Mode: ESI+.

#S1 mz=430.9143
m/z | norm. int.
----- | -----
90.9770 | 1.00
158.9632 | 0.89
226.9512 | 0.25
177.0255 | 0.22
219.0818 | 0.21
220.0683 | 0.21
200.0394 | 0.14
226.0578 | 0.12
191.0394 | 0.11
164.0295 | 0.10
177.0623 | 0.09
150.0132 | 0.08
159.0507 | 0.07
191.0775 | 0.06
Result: Likely salt cluster ion: C6H6O12Na7+. (p = 0.84). Eluted at 25 s.

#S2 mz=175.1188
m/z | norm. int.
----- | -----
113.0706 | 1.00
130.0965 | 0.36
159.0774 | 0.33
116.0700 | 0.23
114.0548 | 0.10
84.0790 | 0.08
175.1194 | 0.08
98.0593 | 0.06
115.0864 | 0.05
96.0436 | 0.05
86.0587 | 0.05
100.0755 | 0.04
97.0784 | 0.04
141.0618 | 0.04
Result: Fragment formulas: 130.0965 C5H12N3O+, 116.0700 C5H10NO2+, 113.0706 C5H9N2O+. Likely Arginine, NC(N)=NCCCC(N)C(=O)O (C6H14N4O2, [M+H]+). Likely class: Carboxylic acids and derivatives. (p = 0.74). Eluted at 25 s.
Chance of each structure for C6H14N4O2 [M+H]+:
  0.74 Arginine, NC(N)=NCCCC(N)C(=O)O
  0.05 2-amino-5-(carbamoylamino)pentanamide, NC(=O)NCCCC(N)C(N)=O
  0.21 none of these

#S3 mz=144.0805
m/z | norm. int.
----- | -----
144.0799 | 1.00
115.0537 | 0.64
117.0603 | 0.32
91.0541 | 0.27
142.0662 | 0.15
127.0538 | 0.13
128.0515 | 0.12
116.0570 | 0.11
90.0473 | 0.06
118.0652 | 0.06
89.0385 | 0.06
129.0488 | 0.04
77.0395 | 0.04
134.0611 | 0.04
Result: Composition C10H10N+; not identified further. Likely class: Indoles and derivatives. This scan alone may not settle the call. (p = 0.96). Eluted at 135 s.

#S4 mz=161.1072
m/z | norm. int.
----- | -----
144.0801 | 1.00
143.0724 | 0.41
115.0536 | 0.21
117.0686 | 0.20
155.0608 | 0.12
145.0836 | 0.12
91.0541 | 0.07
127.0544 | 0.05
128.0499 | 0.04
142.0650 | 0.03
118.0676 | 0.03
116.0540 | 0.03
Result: Fragment formulas: 144.0801 C10H10N+, 115.0536 C9H7+, 91.0541 C7H7+. Likely Tryptamine, NCCc1c[nH]c2ccccc12 (C10H12N2, [M+H]+). Likely class: Indoles and derivatives. (p = 0.83). Eluted at 137 s.
Chance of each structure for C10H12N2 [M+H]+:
  0.83 Tryptamine, NCCc1c[nH]c2ccccc12
  0.17 none of these

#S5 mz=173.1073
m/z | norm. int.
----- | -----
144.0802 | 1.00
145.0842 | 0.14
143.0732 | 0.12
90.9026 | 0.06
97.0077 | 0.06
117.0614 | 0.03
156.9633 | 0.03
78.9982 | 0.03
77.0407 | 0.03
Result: Best ion formula, uncertain: C11H13N2+. This spectrum alone may not be enough to confirm it. (p = 0.82). Eluted at 181 s.

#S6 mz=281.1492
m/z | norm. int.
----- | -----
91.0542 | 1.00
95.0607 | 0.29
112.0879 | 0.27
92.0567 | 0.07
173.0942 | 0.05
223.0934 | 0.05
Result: Best ion formula, uncertain: C14H21N2O4+. This scan alone may not settle the call. (p = 0.74). Eluted at 214 s.

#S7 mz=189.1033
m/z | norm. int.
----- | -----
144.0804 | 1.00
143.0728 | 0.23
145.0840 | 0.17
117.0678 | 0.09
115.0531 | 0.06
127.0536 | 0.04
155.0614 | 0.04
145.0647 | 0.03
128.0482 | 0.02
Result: Fragments: 144.0804 C10H10N+, 115.0531 C9H7+. Tentatively N-[2-(1H-indol-3-yl)ethyl]formamide, O=CNCCc1c[nH]c2ccccc12 (C11H12N2O, [M+H]+). Likely class: Indoles and derivatives. (p = 0.55). Eluted at 246 s.
Chance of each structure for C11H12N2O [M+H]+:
  0.55 N-[2-(1H-indol-3-yl)ethyl]formamide, O=CNCCc1c[nH]c2ccccc12
  0.06 N-[1-(1H-indol-3-yl)ethyl]formamide, CC(NC=O)c1c[nH]c2ccccc12
  0.39 none of these

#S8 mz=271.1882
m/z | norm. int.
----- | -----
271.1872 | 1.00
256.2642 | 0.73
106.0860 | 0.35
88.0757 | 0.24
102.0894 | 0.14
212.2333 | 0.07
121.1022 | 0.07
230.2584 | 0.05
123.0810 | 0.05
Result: Low-mass fragments fit 106.0860 C4H12NO2+. Eluted at 334 s.

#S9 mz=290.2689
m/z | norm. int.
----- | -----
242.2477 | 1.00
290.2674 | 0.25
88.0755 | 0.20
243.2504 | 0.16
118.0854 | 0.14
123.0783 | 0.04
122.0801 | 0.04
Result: Fragments: 242.2477 C15H32NO+, 88.0755 C4H10NO+. Ion C16H36NO3+, likely [M+H]+ of C16H35NO3; structure open. Likely class: Organonitrogen compounds. (p = 0.81). Eluted at 339 s.
Chance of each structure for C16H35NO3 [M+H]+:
  0.46 N,N-bis(2-hydroxyethyl)dodecan-1-amine oxide, CCCCCCCCCCCC[N+]([O-])(CCO)CCO
  0.54 none of these

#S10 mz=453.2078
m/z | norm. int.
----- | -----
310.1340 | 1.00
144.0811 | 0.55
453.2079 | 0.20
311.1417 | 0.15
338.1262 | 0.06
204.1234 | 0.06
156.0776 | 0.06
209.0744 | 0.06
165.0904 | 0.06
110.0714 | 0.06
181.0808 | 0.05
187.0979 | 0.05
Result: Fragments: 310.1340 C21H16N3+, 144.0811 C10H10N+, 110.0714 C5H8N3+. Best ion formula, uncertain: C31H25N4+. (p = 0.71). Eluted at 344 s.
Chance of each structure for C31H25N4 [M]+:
  0.30 c1ccc2c(CC[n+]3cc(-c4c[nH]c5ccccc45)cc(-c4c[nH]c5ccccc45)c3)c[nH]c2c1
  0.70 none of these

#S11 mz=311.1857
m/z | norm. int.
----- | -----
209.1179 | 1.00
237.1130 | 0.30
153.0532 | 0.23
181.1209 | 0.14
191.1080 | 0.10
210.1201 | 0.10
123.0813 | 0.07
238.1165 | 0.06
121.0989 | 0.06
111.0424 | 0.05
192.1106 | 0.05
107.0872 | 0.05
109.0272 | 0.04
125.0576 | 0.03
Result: Best ion formula, uncertain: C17H27O5+. This spectrum alone may not be enough to confirm it. (p = 0.72). Eluted at 363 s.

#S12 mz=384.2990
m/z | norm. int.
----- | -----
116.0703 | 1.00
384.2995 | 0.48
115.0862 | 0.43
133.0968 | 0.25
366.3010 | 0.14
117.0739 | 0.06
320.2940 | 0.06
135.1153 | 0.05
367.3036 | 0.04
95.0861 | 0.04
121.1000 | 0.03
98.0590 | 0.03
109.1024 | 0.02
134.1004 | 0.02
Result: Composition C22H39N3NaO+; not identified further. This ion alone may not settle the call. Some main peaks are unassigned, so the spectrum may be mixed. Eluted at 394 s.

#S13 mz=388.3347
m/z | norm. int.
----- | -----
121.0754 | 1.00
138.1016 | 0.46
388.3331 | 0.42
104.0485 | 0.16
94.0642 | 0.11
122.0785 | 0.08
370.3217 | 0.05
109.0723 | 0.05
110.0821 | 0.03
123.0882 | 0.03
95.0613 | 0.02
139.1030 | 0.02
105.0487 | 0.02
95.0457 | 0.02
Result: Candidate ion formulas, none certain: C24H42N3O+ (65% of fragment height). Top candidate: [M+H]+ of C24H41N3O. Under C24H42N3O+: fragments: 138.1016 C7H12N3+, 121.0754 C7H9N2+, 104.0485 C7H6N+, 94.0642 C6H8N+. Eluted at 412 s.

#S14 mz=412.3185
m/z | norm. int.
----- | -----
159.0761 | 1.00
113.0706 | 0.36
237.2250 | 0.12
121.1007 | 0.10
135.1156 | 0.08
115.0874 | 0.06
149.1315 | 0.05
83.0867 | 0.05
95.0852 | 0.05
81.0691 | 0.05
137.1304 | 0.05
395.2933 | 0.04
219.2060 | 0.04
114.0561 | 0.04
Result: Fragments: 159.0761 C6H11N2O3+, 121.1007 C9H13+, 113.0706 C5H9N2O+. Tentatively the lipid FA 16:1 amide of citrulline (C22H41N3O4, [M+H]+). (p = 0.67). Eluted at 420 s.

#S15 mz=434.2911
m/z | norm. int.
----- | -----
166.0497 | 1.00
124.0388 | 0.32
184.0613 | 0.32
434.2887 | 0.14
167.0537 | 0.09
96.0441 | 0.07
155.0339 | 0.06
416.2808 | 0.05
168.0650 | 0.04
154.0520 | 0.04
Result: Fragments: 166.0497 C8H8NO3+, 155.0339 C7H7O4+, 124.0388 C6H6NO2+, 96.0441 C5H6NO+. Best ion formula, uncertain: C25H40NO5+. (p = 0.79). Eluted at 433 s.

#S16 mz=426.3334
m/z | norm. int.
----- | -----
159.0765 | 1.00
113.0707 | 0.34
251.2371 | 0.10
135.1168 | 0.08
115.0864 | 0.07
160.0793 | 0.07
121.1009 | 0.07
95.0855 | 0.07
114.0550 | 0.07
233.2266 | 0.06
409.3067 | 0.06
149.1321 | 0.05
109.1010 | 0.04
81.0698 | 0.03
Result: Fragments: 251.2371 C17H31O+, 159.0765 C6H11N2O3+, 113.0707 C5H9N2O+. Tentatively the lipid FA 17:1 amide of citrulline (C23H43N3O4, [M+H]+). (p = 0.63). Eluted at 437 s.

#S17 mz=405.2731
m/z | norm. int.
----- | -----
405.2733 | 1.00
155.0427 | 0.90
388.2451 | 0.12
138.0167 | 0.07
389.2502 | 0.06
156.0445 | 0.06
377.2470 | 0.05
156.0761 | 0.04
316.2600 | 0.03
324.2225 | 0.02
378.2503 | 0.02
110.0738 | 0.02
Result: Main product ions: 388.2451 C21H35NNaO4+, 155.0427 C4H8N2NaO3+, 138.0167 C4H5NNaO3+. Ion C21H38N2NaO4+, likely [M+Na]+ of C21H38N2O4; structure open. Likely class: Carboxylic acids and derivatives. (p = 0.74). Eluted at 444 s.

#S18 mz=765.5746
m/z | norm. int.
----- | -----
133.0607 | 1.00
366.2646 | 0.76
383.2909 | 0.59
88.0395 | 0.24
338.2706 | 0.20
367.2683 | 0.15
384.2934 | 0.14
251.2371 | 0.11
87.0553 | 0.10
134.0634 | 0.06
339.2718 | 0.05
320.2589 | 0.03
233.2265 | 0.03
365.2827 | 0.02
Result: Ion C42H77N4O8+, likely [2M+H]+ of C21H38N2O4; structure open. This ion alone may not settle the call. (p = 0.81). Eluted at 444 s.

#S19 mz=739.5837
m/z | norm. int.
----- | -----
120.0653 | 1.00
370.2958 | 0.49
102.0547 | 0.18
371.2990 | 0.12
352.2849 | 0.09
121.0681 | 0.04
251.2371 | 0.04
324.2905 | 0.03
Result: Low-mass fragments fit 120.0653 C4H10NO3+, 102.0547 C4H8NO2+. Eluted at 468 s.

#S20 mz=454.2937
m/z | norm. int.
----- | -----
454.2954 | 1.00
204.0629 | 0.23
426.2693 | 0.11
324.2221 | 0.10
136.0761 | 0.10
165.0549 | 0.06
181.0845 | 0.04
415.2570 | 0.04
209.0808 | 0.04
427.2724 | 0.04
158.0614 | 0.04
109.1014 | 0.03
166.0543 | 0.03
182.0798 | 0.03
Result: Low-mass fragments fit 136.0761 C8H10NO+, 109.1014 C8H13+. Often a marker: 136.0761 (tyrosine immonium); isomers are possible. Eluted at 479 s.

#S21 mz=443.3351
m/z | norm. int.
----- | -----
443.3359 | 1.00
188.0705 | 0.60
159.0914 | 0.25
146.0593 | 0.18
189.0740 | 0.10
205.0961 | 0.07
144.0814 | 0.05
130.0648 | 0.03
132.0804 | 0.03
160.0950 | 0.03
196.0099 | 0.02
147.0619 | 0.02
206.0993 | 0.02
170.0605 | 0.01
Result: Low-mass fragments fit 159.0914 C10H11N2+, 144.0814 C10H10N+, 132.0804 C9H10N+, 130.0648 C9H8N+. Often a marker: 159.0914 (tryptophan immonium); isomers are possible. Eluted at 492 s.

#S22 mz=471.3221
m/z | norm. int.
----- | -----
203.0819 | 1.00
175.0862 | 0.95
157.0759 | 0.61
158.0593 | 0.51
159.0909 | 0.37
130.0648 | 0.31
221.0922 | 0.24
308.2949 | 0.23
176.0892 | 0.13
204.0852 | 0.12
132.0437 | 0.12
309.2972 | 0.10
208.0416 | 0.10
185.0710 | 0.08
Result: Low-mass fragments fit 159.0909 C10H11N2+, 157.0759 C10H9N2+, 130.0648 C9H8N+. Often a marker: 159.0909 (tryptophan immonium), 130.0648 (indole methylene); isomers are possible. Eluted at 495 s.

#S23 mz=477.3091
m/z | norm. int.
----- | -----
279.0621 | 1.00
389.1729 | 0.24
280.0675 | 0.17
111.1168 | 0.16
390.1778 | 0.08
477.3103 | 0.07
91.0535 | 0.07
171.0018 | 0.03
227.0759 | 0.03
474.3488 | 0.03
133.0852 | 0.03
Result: Composition C28H42N2NaO3+; not identified further. This ion alone may not settle the call. Eluted at 510 s.

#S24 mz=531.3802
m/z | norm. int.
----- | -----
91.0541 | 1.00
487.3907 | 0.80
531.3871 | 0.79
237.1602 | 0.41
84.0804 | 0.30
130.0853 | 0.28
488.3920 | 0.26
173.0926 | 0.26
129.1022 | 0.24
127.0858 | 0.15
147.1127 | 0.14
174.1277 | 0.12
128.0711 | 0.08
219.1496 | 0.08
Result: Candidate ion formulas, none certain: C31H51N2O5+ (86% of fragment height). Mass differences fit CO2 to 487.3907. Low-mass fragments fit 174.1277 C12H16N+, 147.1127 C6H15N2O2+, 129.1022 C6H13N2O+, 91.0541 C7H7+, 84.0804 C5H10N+. Often a marker: 91.0541 (benzyl or tropylium), 84.0804 (lysine or pipecolate immonium); isomers are possible. Eluted at 516 s.

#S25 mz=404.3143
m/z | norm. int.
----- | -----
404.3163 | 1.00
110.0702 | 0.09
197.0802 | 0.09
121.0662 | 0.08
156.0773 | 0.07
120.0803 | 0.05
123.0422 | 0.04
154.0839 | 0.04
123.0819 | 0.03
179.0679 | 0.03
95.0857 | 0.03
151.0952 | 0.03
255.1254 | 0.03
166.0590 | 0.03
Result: Best ion formula, uncertain: C25H42NO3+. This scan alone may not settle the call. Eluted at 523 s.

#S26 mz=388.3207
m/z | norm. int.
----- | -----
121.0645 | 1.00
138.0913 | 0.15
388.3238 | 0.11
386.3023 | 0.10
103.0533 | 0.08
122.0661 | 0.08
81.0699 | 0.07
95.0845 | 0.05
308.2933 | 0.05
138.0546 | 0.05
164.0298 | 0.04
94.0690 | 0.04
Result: Assigned ions: 138.0913 C8H12NO+, 121.0645 C8H9O+, 103.0533 C8H7+, 81.0699 C6H9+. Ion C25H42NO2+, likely [M+H]+ of C25H41NO2; structure open. Likely class: Phenols. (p = 0.81). Eluted at 527 s.

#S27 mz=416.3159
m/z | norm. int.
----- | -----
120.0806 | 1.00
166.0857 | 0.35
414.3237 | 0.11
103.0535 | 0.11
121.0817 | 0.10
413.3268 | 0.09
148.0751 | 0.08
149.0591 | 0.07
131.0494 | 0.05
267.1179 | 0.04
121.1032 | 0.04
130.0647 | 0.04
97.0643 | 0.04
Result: Fragment formulas: 166.0857 C9H12NO2+, 149.0591 C9H9O2+, 148.0751 C9H10NO+, 131.0494 C9H7O+, 120.0806 C8H10N+, 103.0535 C8H7+. Probably FA 17:1 amide of phenylalanine, C26H41NO3, as [M+H]+. (p = 0.70). Eluted at 531 s.

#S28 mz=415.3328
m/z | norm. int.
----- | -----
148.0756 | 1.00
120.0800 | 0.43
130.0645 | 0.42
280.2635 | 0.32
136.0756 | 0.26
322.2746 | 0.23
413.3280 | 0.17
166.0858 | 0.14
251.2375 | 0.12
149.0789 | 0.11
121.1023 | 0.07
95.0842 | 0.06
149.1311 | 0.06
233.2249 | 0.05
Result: [M+H]+ of C26H42N2O2; probably C16 0 N-Acyl Serotonin, CCCCCCCCCCCCCCCC(=O)NCCc1c[nH]c2ccc(O)cc12 or a near isomer. Likely class: Indoles and derivatives. This scan alone may not settle the call. (p = 0.77). Eluted at 533 s.
Chance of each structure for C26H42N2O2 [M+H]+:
  0.44 C16 0 N-Acyl Serotonin, CCCCCCCCCCCCCCCC(=O)NCCc1c[nH]c2ccc(O)cc12
  0.05 N-[2-(1-hydroxyindol-3-yl)ethyl]hexadecanamide, CCCCCCCCCCCCCCCC(=O)NCCc1cn(O)c2ccccc12
  0.51 none of these

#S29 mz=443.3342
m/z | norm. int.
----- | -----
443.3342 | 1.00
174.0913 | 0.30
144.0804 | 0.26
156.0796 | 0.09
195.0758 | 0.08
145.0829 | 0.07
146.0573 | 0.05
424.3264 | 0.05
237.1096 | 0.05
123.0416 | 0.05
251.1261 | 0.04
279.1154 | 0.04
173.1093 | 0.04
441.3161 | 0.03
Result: Low-mass fragments fit 156.0796 C11H10N+, 144.0804 C10H10N+. Eluted at 533 s.

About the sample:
Mass spectrometer: maXis
Preparation in this study: Fatty acids chemically coupled to amines; crude mixtures analysed by LC-MS/MS on a Bruker maXis Q-ToF in positive mode, Kinetex polar C18 column, water/acetonitrile with 0.1% formic acid gradient.
Study design: Crude synthetic mixtures of N-acyl amides, made with fatty acids of different chain lengths and unsaturation, were analysed by LC-MS/MS. The spectra serve as reference standards for reverse metabolomics searches of public datasets. There is no biological comparison.
Material: synthetic N-acyl amide mixture from C17:1 fatty acid
Run type: standard
Method: LC-MS/MS positive mode, maXis Q-ToF
Dataset: Synthetic mixtures of acyl amides
Accession: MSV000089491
